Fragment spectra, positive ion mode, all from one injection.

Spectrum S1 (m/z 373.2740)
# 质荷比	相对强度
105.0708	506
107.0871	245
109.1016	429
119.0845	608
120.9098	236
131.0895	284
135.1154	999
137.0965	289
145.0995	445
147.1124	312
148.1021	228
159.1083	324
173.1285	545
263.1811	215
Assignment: Ion formula C24H37O3+; adduct and structure open. Much of the strong signal is not assigned to this ion. Retention time: 1950 s.

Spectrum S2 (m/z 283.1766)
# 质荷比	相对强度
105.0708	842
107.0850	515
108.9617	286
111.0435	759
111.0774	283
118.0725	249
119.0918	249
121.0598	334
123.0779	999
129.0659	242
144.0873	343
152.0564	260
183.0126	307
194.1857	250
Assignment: Low-mass fragments fit 129.0659 C5H9N2O2+, 107.0850 C8H11+. Formula: undetermined. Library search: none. Retention time: 1955 s.

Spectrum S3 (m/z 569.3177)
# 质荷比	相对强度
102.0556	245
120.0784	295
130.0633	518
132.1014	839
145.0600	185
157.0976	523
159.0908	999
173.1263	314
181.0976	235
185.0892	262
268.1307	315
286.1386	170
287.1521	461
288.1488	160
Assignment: Low-mass fragments fit 145.0600 C5H9N2O3+, 102.0556 C4H8NO2+. Formula: undetermined. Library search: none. Retention time: 1958 s.

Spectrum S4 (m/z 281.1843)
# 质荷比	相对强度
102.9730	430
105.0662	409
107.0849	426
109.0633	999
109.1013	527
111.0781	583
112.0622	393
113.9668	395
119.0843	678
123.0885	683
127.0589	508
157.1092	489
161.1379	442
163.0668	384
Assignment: Low-mass fragments fit 109.1013 C8H13+, 107.0849 C8H11+. Formula: undetermined. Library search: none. Retention time: 1960 s.

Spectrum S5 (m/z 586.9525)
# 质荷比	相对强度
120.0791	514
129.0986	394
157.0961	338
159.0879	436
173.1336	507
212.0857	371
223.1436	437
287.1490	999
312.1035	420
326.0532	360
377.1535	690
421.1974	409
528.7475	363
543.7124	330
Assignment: Low-mass fragments fit 173.1336 C13H17+. Formula: undetermined. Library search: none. Retention time: 1966 s.

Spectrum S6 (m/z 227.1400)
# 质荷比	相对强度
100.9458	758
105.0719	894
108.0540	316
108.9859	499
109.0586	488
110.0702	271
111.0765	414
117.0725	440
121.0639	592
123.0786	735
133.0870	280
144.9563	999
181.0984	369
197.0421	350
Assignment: Neutral losses: C2H6O to 181.0984. Low-mass fragments fit 133.0870 C6H13O3+. Often a marker: 133.0870 (polyethylene glycol unit); isomers are possible. Formula: undetermined. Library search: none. Retention time: 1982 s.

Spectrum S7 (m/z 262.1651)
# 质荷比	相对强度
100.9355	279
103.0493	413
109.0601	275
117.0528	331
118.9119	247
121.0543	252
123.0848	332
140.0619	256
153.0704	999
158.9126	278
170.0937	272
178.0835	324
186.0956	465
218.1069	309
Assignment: Formula: undetermined. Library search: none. Retention time: 1983 s.

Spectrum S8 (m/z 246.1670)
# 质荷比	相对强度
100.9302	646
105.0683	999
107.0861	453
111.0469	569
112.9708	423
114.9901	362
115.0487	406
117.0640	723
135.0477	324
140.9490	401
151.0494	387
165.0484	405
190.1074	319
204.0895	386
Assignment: Formula: undetermined. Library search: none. Retention time: 1986 s.

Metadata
Listed for the study as a whole: rat, mouse
Instrument: 6530 QTOF/MS
Preparation in this study: Plasma samples from orally dosed animals analysed by LC-MS/MS on an Agilent 6530 QTOF.
Time: 2 h
Material: plasma
Project: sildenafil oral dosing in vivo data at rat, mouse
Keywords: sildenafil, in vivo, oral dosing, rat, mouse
